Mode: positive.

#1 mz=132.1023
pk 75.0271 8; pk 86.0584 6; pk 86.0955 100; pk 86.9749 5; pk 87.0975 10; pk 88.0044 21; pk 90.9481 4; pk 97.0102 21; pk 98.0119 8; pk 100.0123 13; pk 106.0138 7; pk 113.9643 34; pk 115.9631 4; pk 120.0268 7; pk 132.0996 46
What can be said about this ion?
Composition C6H14NO2+; not identified further. A better scan would help confirm this. Observed at 379 s.

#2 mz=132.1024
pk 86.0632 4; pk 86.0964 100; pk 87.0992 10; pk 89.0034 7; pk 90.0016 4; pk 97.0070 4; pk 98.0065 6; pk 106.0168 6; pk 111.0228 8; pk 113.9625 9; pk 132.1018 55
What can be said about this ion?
Ion C6H14NO2+, likely [M+H]+ of C6H13NO2; structure open. Likely class: Carboxylic acids and derivatives. A better scan would help confirm this. (p = 0.93). Observed at 380 s.
Candidates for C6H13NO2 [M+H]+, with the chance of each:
- 0.12 Leucine, CC(C)CC(N)C(=O)O
- 0.06 Isoleucine, CCC(C)C(N)C(=O)O
- 0.04 Norleucine, CCCCC(N)C(=O)O
- 0.78 something else
Peak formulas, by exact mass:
- 86.0964 = C5H12N+
- 132.1018 = precursor

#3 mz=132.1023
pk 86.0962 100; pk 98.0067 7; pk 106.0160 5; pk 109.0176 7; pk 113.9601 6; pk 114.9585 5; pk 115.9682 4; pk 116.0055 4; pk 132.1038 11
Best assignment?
Tentatively Leucine, CC(C)CC(N)C(=O)O or a related isomer (C6H13NO2, [M+H]+). Likely class: Carboxylic acids and derivatives. A better scan would help confirm this. (p = 0.60). Observed at 381 s.
Candidates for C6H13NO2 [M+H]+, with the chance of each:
- 0.60 Leucine, CC(C)CC(N)C(=O)O
- 0.05 Isoleucine, CCC(C)C(N)C(=O)O
- 0.35 something else
Peak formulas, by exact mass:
- 86.0962 = C5H12N+
- 132.1038 = precursor

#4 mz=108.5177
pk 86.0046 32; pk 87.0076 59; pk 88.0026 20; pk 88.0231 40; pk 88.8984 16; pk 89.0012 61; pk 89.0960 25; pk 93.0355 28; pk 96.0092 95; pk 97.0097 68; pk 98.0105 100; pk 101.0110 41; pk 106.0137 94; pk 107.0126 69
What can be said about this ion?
Unassigned. Observed at 386 s.

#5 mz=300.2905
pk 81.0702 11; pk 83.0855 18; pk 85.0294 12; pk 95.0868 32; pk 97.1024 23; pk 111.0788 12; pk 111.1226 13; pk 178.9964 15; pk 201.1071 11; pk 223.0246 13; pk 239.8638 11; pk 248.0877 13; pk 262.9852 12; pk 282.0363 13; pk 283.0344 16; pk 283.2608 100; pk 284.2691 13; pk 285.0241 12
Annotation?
Composition C18H38NO2+; not identified further. Observed at 388 s.

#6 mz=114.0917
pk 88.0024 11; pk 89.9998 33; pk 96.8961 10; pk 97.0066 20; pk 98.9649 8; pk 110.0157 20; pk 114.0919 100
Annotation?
Best ion formula, uncertain: C6H12NO+. Observed at 389 s.

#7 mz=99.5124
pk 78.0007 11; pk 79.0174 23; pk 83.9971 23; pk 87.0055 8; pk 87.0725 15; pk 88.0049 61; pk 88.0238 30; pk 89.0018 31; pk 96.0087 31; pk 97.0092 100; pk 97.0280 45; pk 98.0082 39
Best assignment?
Not annotated. Observed at 389 s.

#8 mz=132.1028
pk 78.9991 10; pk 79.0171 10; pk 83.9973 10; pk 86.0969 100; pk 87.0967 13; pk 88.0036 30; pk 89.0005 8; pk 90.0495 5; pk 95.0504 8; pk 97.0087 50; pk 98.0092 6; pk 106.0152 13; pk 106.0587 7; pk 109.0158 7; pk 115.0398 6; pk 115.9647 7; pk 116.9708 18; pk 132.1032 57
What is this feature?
Ion C6H14NO2+, likely [M+H]+ of C6H13NO2; structure open. Observed at 390 s.

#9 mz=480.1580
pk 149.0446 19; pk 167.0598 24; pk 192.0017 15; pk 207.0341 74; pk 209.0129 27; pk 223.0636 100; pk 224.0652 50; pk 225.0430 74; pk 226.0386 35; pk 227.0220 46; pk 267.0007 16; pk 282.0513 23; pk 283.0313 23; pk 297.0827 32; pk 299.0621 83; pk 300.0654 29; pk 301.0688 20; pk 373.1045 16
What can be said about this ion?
Best ion formula, uncertain: C23H25F3N3O3S+. This ion alone may not settle the call. (p = 0.64). Observed at 390 s.
Peak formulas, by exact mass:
- 209.0129 = C7H6F3NOS+•

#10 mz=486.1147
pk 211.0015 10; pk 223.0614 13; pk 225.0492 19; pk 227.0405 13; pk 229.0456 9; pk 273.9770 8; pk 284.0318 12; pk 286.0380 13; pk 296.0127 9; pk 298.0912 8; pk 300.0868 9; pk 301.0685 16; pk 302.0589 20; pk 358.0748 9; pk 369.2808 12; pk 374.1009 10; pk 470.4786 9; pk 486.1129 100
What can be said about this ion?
Not annotated. Observed at 395 s.

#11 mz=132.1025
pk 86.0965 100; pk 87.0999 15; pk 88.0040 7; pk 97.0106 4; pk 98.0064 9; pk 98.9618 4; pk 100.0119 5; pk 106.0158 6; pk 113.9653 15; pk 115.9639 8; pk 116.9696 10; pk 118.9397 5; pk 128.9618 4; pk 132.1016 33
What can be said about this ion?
Ion C6H14NO2+, likely [M+H]+ of C6H13NO2; structure open. Likely class: Carboxylic acids and derivatives. A better scan would help confirm this. (p = 0.93). Observed at 396 s.
Candidates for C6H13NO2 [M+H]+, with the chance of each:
- 0.47 Leucine, CC(C)CC(N)C(=O)O
- 0.06 Isoleucine, CCC(C)C(N)C(=O)O
- 0.47 something else
Peak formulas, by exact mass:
- 86.0965 = C5H12N+
- 132.1016 = precursor

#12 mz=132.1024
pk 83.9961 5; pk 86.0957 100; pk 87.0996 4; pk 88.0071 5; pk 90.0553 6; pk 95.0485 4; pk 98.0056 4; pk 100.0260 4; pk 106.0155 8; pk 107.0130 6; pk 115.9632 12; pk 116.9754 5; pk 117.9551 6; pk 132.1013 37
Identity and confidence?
Tentatively Leucine, CC(C)CC(N)C(=O)O or a related isomer (C6H13NO2, [M+H]+). Likely class: Carboxylic acids and derivatives. (p = 0.51). Observed at 397 s.
Candidates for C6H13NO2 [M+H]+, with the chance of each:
- 0.51 Leucine, CC(C)CC(N)C(=O)O
- 0.07 Isoleucine, CCC(C)C(N)C(=O)O
- 0.42 something else
Peak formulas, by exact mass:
- 86.0957 = C5H12N+
- 90.0553 = C3H8NO2+
- 132.1013 = precursor

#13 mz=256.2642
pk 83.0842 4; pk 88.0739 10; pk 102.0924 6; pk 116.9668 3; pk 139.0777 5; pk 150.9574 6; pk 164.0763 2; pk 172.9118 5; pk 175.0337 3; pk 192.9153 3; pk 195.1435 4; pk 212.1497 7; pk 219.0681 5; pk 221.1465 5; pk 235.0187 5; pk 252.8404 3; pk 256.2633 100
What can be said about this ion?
Ion C16H34NO+, likely [M+H]+ of C16H33NO; structure open. Observed at 397 s.

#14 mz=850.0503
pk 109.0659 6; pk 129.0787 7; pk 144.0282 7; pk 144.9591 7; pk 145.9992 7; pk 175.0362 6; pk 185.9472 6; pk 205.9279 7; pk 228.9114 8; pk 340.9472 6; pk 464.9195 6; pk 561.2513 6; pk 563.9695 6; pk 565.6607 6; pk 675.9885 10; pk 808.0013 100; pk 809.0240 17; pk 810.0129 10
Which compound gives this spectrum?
Losses from the precursor: C3H6 to 808.0013. By mass alone: 109.0659 C7H9O+. Observed at 398 s.

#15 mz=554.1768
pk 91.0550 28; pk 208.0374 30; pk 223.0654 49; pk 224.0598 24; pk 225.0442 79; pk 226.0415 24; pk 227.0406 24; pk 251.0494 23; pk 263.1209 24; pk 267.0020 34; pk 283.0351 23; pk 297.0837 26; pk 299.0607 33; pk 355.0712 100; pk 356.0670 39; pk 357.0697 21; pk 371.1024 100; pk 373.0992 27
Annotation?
By mass alone: 91.0550 C7H7+. Observed at 398 s.

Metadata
Instrument: maXis
Run details: run type: blank
Dataset: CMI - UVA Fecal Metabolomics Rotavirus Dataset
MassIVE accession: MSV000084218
